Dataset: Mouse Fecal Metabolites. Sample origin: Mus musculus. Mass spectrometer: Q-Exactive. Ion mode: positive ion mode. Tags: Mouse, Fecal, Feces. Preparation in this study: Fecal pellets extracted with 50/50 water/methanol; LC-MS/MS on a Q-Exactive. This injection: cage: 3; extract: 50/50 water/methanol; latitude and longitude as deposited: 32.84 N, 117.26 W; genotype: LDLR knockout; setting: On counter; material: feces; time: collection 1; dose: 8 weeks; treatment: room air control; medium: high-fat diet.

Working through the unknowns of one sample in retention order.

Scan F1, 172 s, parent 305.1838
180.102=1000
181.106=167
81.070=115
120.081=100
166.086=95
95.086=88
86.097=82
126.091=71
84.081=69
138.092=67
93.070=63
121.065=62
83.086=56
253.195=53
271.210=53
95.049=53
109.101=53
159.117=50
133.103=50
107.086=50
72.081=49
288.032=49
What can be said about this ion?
Ion formula probably C17H25N2O3+. A better scan would help confirm this. Estimated probability 0.75.
Fragment ions: 72.081 = C4H10N+ | 81.070 = C6H9+ | 83.086 = C6H11+ | 84.081 = C5H10N+ | 86.097 = C5H12N+ | 93.070 = C7H9+ | 95.049 = C6H7O+ | 95.086 = C7H11+ | 107.086 = C8H11+ loss of C9H14N2O3 | 109.101 = C8H13+ loss of C9H12N2O3 | 120.081 = C8H10N+ loss of C9H15NO3 | 121.065 = C8H9O+ loss of C9H16N2O2 | 126.091 = C7H12NO+ loss of C10H13NO2 | 138.092 = C8H12NO+ loss of C9H13NO2 | 159.117 = C12H15+ loss of C5H10N2O3 | 166.086 = C9H12NO2+ loss of C8H13NO | 180.102 = C10H14NO2+ loss of C7H11NO

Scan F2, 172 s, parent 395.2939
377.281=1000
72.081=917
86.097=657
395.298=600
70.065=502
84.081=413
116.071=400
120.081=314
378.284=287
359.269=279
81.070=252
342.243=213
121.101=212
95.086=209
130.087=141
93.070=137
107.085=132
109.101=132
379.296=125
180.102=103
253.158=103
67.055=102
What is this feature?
Low-mass fragments fit 120.081 C8H10N+, 116.071 C5H10NO2+, 109.101 C8H13+, 107.085 C8H11+, 95.086 C7H11+, 93.070 C7H9+, 86.097 C5H12N+, 84.081 C5H10N+, 81.070 C6H9+, 72.081 C4H10N+, 70.065 C4H8N+, 67.055 C5H7+. Often a marker: 120.081 (phenylalanine immonium), 86.097 (leucine or isoleucine immonium), 84.081 (lysine or pipecolate immonium); isomers are possible.

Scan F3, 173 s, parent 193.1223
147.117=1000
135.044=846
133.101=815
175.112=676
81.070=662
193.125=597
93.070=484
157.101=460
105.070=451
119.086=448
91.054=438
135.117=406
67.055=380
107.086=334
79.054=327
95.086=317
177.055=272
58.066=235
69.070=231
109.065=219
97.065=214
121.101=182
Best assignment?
Losses from the precursor: H2O to 175.112, 2 H2O to 157.101, CH2O2 to 147.117, C2H4O2 to 133.101. Low-mass fragments fit 147.117 C11H15+, 135.117 C10H15+, 133.101 C10H13+, 119.086 C9H11+, 107.086 C8H11+, 105.070 C8H9+, 95.086 C7H11+, 93.070 C7H9+, 91.054 C7H7+, 81.070 C6H9+, 79.054 C6H7+, 69.070 C5H9+, 67.055 C5H7+, 58.066 C3H8N+. Often a marker: 91.054 (benzyl or tropylium); isomers are possible.

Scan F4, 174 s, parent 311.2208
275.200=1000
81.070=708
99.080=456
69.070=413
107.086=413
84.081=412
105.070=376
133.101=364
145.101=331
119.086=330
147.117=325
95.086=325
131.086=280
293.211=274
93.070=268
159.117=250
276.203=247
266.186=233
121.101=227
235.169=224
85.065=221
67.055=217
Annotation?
Losses from the precursor: H2O to 293.211, 2 H2O to 275.200. Low-mass fragments fit 147.117 C11H15+, 133.101 C10H13+, 119.086 C9H11+, 107.086 C8H11+, 105.070 C8H9+, 95.086 C7H11+, 93.070 C7H9+, 84.081 C5H10N+, 81.070 C6H9+, 69.070 C5H9+, 67.055 C5H7+. Often a marker: 84.081 (lysine or pipecolate immonium); isomers are possible.

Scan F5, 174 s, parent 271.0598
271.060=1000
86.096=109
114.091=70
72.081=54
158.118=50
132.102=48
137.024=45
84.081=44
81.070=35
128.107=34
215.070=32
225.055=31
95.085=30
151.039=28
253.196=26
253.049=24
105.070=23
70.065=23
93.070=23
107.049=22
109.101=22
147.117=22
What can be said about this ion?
Losses from the precursor: H2O to 253.049, CH2O2 to 225.055. Low-mass fragments fit 105.070 C8H9+, 93.070 C7H9+, 86.096 C5H12N+, 84.081 C5H10N+, 81.070 C6H9+, 72.081 C4H10N+, 70.065 C4H8N+. Often a marker: 86.096 (leucine or isoleucine immonium), 84.081 (lysine or pipecolate immonium), 70.065 (proline immonium); isomers are possible. Formula candidates: C7H15N2O7S+ 0.16.

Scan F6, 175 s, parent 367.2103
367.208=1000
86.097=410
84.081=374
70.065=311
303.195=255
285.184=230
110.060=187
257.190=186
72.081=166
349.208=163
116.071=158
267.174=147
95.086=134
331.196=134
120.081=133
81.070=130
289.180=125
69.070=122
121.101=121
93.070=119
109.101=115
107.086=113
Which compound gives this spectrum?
Losses from the precursor: CH2O2 + H2O to 303.195. Low-mass fragments fit 120.081 C8H10N+, 116.071 C5H10NO2+, 109.101 C8H13+, 107.086 C8H11+, 95.086 C7H11+, 93.070 C7H9+, 86.097 C5H12N+, 84.081 C5H10N+, 81.070 C6H9+, 72.081 C4H10N+, 70.065 C4H8N+, 69.070 C5H9+. Often a marker: 120.081 (phenylalanine immonium), 86.097 (leucine or isoleucine immonium), 84.081 (lysine or pipecolate immonium); isomers are possible.

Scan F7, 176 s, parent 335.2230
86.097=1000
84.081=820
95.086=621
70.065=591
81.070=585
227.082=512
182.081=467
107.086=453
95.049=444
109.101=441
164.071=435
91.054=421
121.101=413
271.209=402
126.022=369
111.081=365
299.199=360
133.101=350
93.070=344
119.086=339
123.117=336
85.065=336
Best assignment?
Low-mass fragments fit 133.101 C10H13+, 123.117 C9H15+, 119.086 C9H11+, 109.101 C8H13+, 107.086 C8H11+, 95.086 C7H11+, 93.070 C7H9+, 91.054 C7H7+, 86.097 C5H12N+, 84.081 C5H10N+, 81.070 C6H9+, 70.065 C4H8N+. Often a marker: 91.054 (benzyl or tropylium), 86.097 (leucine or isoleucine immonium), 84.081 (lysine or pipecolate immonium); isomers are possible.

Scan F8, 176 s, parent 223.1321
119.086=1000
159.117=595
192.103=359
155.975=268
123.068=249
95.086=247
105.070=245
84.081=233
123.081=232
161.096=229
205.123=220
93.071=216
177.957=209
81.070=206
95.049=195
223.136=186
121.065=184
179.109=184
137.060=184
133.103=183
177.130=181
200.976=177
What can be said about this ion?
Losses from the precursor: H2O to 205.123, CH2O2 + H2O to 159.117. Low-mass fragments fit 159.117 C12H15+, 119.086 C9H11+, 105.070 C8H9+, 95.086 C7H11+, 93.071 C7H9+, 84.081 C5H10N+, 81.070 C6H9+. Often a marker: 84.081 (lysine or pipecolate immonium); isomers are possible.
